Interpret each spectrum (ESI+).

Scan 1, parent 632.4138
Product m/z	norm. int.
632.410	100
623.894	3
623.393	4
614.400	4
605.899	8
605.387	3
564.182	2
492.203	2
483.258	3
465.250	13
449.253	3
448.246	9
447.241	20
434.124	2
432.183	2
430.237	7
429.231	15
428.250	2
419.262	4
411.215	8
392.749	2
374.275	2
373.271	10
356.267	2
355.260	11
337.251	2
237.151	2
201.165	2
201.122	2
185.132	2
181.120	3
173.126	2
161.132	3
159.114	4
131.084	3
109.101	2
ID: Losses from the precursor: H2O to 614.400. Low-mass fragments fit 109.101 C8H13+. Observed at 5.3 min.

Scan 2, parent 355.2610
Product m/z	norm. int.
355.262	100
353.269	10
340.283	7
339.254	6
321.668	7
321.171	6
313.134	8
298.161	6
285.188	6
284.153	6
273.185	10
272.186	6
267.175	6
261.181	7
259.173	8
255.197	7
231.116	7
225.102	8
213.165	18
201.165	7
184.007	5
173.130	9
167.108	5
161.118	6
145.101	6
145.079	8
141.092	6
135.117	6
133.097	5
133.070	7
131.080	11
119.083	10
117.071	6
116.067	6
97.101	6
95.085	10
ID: Composition C24H35O2+; not identified further. This scan alone may not settle the call. Observed at 5.4 min.

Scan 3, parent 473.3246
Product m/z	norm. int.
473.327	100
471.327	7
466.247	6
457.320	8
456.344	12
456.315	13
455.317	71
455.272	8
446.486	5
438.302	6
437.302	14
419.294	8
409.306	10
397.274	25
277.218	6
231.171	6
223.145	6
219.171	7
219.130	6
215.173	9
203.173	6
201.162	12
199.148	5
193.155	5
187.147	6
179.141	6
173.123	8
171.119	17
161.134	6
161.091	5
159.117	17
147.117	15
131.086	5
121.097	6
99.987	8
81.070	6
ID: Ion formula probably C29H45O5+. This scan alone may not settle the call. Observed at 5.4 min.

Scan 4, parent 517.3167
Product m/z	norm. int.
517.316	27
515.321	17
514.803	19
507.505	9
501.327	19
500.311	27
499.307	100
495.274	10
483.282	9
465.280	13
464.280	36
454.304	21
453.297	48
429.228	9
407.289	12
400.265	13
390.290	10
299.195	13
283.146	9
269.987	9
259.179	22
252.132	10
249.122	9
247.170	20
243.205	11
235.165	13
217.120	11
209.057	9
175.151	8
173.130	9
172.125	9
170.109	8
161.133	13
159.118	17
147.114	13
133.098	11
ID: Composition C30H45O7+; not identified further. This scan alone may not settle the call. Observed at 5.3 min.

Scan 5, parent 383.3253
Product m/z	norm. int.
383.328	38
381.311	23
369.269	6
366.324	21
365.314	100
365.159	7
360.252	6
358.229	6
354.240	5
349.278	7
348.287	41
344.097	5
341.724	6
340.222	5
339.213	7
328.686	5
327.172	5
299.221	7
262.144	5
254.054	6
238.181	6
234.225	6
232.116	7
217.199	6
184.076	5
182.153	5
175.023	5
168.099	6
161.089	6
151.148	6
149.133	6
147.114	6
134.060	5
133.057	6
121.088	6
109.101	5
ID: C22H43N2O3+; most likely C22H42N2O3 as [M+H]+. No structure assigned. This scan alone may not settle the call. Observed at 5.2 min.
Peak formulas, by exact mass: 109.101: C8H13+; 134.060: C8H8NO+; 147.114: C11H15+; 149.133: C11H17+; 151.148: C11H19+; 161.089: C6H13N2O3+; 168.099: C9H14NO2+; 182.153: C11H20NO+; 348.287: C22H38NO2+ (loss of H2O + NH3); 365.314: C22H41N2O2+ (loss of H2O); 383.328: C22H43N2O3+ (precursor)

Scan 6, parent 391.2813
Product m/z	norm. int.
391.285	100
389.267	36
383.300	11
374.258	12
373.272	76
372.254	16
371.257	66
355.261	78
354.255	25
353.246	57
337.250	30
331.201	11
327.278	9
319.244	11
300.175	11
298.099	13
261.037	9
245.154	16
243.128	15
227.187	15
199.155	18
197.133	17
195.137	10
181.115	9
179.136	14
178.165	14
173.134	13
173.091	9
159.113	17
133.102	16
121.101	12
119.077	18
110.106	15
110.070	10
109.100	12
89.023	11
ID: Ion formula probably C24H39O4+. Observed at 5.4 min.

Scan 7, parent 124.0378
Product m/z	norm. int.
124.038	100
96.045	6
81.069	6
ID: Composition C6H6NO2+; not identified further. This scan alone may not settle the call. Observed at 5.2 min.

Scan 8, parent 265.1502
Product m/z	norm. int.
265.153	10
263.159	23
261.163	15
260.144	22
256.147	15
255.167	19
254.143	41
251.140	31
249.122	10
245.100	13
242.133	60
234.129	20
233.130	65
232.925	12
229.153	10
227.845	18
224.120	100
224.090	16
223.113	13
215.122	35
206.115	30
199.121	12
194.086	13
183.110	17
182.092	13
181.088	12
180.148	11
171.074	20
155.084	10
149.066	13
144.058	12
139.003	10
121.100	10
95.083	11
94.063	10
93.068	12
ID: Ion formula probably C12H22N2NaO3+. This ion alone may not settle the call. Much of the strong signal is not assigned to this ion. Observed at 5.3 min.

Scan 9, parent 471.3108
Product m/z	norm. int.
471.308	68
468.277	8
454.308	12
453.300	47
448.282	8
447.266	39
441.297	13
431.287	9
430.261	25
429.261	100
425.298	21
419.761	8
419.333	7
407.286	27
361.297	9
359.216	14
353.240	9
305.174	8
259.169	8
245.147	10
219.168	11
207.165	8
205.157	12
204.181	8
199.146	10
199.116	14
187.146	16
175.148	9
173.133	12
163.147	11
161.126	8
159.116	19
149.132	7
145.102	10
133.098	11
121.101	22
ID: Ion formula probably C29H43O5+. Observed at 5.2 min.
Peak formulas, by exact mass: 121.101: C9H13+; 149.132: C11H17+; 159.116: C12H15+; 163.147: C12H19+; 175.148: C13H19+; 187.146: C14H19+; 199.146: C15H19+; 205.157: C14H21O+; 259.169: C17H23O2+; 305.174: C18H25O4+ (loss of C11H18O); 359.216: C22H31O4+ (loss of C7H12O); 425.298: C28H41O3+ (loss of CH2O2); 429.261: C26H37O5+ (loss of C3H6); 441.297: C28H41O4+ (loss of CH2O); 453.300: C29H41O4+ (loss of H2O); 471.308: C29H43O5+ (precursor)

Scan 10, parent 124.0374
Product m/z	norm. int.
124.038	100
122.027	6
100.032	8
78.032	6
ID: Composition C6H6NO2+; not identified further. This scan alone may not settle the call. Observed at 5.3 min.

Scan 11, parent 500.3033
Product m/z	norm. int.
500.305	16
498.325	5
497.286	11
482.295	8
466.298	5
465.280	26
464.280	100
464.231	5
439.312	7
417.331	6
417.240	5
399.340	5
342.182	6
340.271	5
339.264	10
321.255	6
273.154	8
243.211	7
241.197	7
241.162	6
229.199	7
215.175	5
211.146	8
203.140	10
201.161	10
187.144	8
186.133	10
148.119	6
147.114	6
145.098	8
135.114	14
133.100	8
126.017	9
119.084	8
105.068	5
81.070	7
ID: Tentatively Taurodeoxycholic acid, CC(CCC(=O)NCCS(=O)(=O)O)C1CCC2C3CCC4CC(O)CCC4(C)C3CC(O)C12C or a related isomer (C26H45NO6S, [M+H]+). Likely class: Steroids and steroid derivatives. Observed at 5.4 min.
Peak formulas, by exact mass: 81.070: C6H9+; 105.068: C8H9+; 119.084: C9H11+; 126.017: C5H4NO3+; 133.100: C10H13+; 201.161: C15H21+; 203.140: C14H19O+; 211.146: C16H19+; 241.162: C14H25OS+; 241.197: C15H29S+; 339.264: C24H35O+ (loss of C2H11NO5S); 417.240: C25H37O3S+ (loss of CH9NO3); 464.280: C26H42NO4S+ (loss of 2 H2O); 500.305: C26H46NO6S+ (precursor)
Possible structures for C26H45NO6S [M+H]+ (probability): Taurodeoxycholic acid, CC(CCC(=O)NCCS(=O)(=O)O)C1CCC2C3CCC4CC(O)CCC4(C)C3CC(O)C12C 26%; CC(CCC(=O)NCCS(=O)(=O)O)C1CCC2C1C(C)CC1C2C(O)CC2CC(O)CCC21C 4%; CC(CCC(=O)NCCS(=O)(=O)O)C1CCC2C3C(O)CC4C(O)CCCC4(C)C3CCC12C 4%; other 66%

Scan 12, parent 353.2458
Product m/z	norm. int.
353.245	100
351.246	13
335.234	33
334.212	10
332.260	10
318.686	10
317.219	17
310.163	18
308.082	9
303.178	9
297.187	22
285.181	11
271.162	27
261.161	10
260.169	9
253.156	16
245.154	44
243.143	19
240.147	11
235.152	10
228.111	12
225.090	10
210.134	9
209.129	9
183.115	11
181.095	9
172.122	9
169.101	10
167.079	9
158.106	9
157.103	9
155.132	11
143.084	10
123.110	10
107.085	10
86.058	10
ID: Ion formula probably C24H33O2+. Observed at 5.2 min.

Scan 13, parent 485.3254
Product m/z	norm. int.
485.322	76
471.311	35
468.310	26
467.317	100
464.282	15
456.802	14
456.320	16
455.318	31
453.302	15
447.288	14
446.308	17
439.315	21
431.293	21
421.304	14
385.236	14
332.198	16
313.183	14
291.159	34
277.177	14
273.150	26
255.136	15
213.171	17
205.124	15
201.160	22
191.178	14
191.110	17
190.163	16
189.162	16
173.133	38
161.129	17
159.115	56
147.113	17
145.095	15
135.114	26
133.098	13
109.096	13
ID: Ion formula probably C30H45O5+. Observed at 5.2 min.

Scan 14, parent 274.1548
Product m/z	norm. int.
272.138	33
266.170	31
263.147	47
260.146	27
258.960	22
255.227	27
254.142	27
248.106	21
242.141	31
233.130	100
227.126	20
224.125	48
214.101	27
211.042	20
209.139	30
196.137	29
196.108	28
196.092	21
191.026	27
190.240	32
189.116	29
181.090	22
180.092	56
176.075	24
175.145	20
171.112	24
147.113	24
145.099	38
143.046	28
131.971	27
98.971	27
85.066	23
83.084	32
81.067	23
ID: Losses from the precursor: C6H6 to 196.108. Low-mass fragments fit 85.066 C5H9O+, 83.084 C6H11+. Observed at 5.3 min.

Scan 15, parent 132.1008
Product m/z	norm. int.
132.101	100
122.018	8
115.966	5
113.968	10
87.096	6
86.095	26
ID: C6H14NO2+; most likely C6H13NO2 as [M+H]+. No structure assigned. Observed at 5.4 min.

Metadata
Organism or sample type: Mus musculus
MS platform: maXis
Sample: material: feces; strain: C57Bl/6; health: NASH,lean, adenomas; extract: ethanol-water (9:1); time: 11 months; antibiotics: none; method: reverse phase C18, ESI positive, maXis Impact HD; treatment: normal chow diet; genotype: wild type
Title: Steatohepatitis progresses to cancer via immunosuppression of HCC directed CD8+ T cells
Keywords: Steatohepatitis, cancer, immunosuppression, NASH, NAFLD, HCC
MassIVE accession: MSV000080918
